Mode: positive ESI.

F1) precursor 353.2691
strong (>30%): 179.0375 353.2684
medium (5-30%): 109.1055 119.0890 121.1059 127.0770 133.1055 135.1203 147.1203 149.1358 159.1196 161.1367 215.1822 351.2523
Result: Best ion formula, uncertain: C21H37O4+. A better scan would help confirm this. Retention 383 s.

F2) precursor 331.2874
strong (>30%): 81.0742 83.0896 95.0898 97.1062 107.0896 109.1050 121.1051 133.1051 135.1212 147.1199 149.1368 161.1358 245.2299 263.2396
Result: Likely formula C19H38O4 ([M+H]+, ion C19H39O4+). Some main peaks are unassigned, so the spectrum may be mixed. Retention 384 s.

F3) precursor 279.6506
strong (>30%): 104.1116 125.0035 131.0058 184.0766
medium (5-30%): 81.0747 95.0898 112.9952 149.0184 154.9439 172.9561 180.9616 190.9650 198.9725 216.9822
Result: Unknown. Retention 388 s.

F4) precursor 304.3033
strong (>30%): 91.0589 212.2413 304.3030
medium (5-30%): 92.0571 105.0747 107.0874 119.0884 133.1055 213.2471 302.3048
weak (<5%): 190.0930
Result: The ion is C21H38N+. A better scan would help confirm this. Some main peaks are unassigned, so the spectrum may be mixed. Retention 390 s.

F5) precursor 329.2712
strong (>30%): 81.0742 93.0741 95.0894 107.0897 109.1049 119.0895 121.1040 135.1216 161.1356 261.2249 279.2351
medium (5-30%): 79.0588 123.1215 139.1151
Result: Likely formula C19H36O4 ([M+H]+, ion C19H37O4+). Some main peaks are unassigned, so the spectrum may be mixed. Retention 395 s.

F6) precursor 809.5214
strong (>30%): 809.5233 [C39H78NaO15+ (precursor)]
weak (<5%): 131.0739 351.2496 737.5018 [C36H74NaO13+ loss of C3H4O2] 738.5065
Result: Best ion formula, uncertain: C39H78NaO15+. Another ion of the same compound would help confirm this. Retention 398 s.

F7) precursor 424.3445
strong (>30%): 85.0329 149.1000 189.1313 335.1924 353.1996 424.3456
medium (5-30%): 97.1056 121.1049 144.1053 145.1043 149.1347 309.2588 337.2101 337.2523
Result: Best ion formula, uncertain: C25H46NO4+. A better scan would help confirm this. Some main peaks are unassigned, so the spectrum may be mixed. Retention 404 s.

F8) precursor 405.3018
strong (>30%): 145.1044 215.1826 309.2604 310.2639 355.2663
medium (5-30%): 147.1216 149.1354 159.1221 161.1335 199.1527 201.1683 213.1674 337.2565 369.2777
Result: The ion is C25H41O4+. A better scan would help confirm this. Some main peaks are unassigned, so the spectrum may be mixed. Retention 405 s.

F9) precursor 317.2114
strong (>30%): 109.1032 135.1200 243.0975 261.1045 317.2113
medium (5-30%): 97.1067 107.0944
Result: The ion is C20H29O3+. A better scan would help confirm this. Some main peaks are unassigned, so the spectrum may be mixed. Retention 410 s.

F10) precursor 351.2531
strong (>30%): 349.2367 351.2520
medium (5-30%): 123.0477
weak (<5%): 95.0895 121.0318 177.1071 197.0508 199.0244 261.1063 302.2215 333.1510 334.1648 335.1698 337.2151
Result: Best ion formula, uncertain: C19H36NaO4+. Another ion of the same compound would help confirm this. Retention 412 s.

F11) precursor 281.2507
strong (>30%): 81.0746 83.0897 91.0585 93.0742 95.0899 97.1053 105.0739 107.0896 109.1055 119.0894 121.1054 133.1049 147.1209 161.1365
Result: The ion is C18H33O2+. Some main peaks are unassigned, so the spectrum may be mixed. Retention 413 s.

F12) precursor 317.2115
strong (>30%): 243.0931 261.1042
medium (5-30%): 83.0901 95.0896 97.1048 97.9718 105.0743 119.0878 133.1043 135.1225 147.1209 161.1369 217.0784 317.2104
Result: The ion is C20H29O3+. A better scan would help confirm this. Some main peaks are unassigned, so the spectrum may be mixed. Retention 415 s.

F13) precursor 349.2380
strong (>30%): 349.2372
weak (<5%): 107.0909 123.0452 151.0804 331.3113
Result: The ion is C21H33O4+. Retention 418 s.

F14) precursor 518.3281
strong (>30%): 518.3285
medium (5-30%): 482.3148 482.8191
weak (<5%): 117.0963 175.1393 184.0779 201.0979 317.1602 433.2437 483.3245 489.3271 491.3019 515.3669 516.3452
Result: Best ion formula, uncertain: C26H49NO7P+. A better scan would help confirm this. Retention 425 s.

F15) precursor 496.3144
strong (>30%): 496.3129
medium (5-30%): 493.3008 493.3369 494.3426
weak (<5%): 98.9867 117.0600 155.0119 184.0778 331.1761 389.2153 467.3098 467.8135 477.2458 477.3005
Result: Best ion formula, uncertain: C24H48O8P+. What was isolated is the M+1 isotope of that ion. Retention 433 s.

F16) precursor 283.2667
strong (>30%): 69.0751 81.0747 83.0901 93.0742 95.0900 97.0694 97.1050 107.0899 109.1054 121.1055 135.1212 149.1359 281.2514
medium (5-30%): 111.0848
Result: Best ion formula, uncertain: C18H35O2+. Some main peaks are unassigned, so the spectrum may be mixed. Retention 434 s.

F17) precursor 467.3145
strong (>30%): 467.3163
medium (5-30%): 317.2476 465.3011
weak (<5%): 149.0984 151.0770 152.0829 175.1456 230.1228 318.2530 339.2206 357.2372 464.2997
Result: Best ion formula, uncertain: C28H44NaO4+. A better scan would help confirm this. Retention 436 s.

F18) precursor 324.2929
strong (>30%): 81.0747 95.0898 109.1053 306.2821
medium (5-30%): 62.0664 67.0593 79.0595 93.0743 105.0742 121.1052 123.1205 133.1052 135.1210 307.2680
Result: The ion is C20H38NO2+. A better scan would help confirm this. Some main peaks are unassigned, so the spectrum may be mixed. Retention 437 s.

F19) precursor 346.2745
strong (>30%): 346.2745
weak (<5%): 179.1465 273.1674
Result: Best ion formula, uncertain: C22H36NO2+. A better scan would help confirm this. Retention 438 s.

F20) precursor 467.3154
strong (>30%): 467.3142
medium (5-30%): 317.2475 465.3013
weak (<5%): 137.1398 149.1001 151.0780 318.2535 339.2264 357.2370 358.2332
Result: Best ion formula, uncertain: C28H44NaO4+. A better scan would help confirm this. Retention 438 s.

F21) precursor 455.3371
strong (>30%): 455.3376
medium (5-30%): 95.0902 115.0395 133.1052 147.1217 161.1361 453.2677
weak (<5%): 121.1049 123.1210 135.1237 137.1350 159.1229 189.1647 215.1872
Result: Best ion formula, uncertain: C24H48NaO6+. A better scan would help confirm this. Retention 441 s.

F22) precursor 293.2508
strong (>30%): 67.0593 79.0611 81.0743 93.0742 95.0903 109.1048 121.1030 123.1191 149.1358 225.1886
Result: Best ion formula, uncertain: C19H33O2+. A better scan would help confirm this. Some main peaks are unassigned, so the spectrum may be mixed. Retention 447 s.

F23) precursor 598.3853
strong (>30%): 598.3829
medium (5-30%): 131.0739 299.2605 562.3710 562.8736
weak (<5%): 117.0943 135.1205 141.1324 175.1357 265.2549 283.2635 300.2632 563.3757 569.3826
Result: Unknown. Retention 449 s.

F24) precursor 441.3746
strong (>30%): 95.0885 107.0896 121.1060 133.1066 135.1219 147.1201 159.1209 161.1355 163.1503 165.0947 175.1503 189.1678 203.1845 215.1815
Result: The ion is C30H49O2+. A better scan would help confirm this. Some main peaks are unassigned, so the spectrum may be mixed. Retention 457 s.

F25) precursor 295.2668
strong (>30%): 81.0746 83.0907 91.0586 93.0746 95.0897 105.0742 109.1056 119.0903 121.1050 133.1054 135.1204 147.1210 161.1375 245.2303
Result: Best ion formula, uncertain: C19H35O2+. Some main peaks are unassigned, so the spectrum may be mixed. Retention 467 s.

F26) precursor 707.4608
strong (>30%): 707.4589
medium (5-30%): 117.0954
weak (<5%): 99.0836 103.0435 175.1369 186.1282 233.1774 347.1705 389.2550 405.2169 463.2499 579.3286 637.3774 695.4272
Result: Best ion formula, uncertain: C34H68NaO13+. A better scan would help confirm this. Retention 487 s.

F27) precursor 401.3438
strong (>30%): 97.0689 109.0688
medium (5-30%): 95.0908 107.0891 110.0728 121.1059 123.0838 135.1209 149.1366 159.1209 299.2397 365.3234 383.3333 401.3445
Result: Likely formula C27H44O2 ([M+H]+, ion C27H45O2+). Some main peaks are unassigned, so the spectrum may be mixed. Retention 493 s.

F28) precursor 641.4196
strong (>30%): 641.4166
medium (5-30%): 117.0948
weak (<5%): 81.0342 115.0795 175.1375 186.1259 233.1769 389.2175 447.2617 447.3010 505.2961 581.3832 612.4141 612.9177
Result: No annotation. Retention 493 s.

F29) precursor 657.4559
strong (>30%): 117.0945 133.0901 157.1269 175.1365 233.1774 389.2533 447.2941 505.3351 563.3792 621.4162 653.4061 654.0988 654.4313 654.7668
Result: Best ion formula, uncertain: C34H66NaO10+. This spectrum alone may not be enough to confirm it. Some main peaks are unassigned, so the spectrum may be mixed. Retention 573 s.

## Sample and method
Organism: Mus musculus
Mass spectrometer: impact
Study design: Fecal metabolomics of mice infected with Trypanosoma cruzi (Chagas disease model) compared with uninfected mice. Feces were collected repeatedly from before infection up to 90 days post-infection.
Preparation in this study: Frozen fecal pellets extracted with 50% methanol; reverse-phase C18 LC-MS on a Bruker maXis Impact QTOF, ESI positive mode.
Run details: treatment: Trypanosoma cruzi infection (CL+Luc); time: day 17 post-infection; extract: 50% methanol; latitude and longitude as deposited: 32.84 N, 117.26 W; infection phase: post; material: feces; health: Chagas disease (infected); method: LC-MS C18 positive ESI, maXis Impact
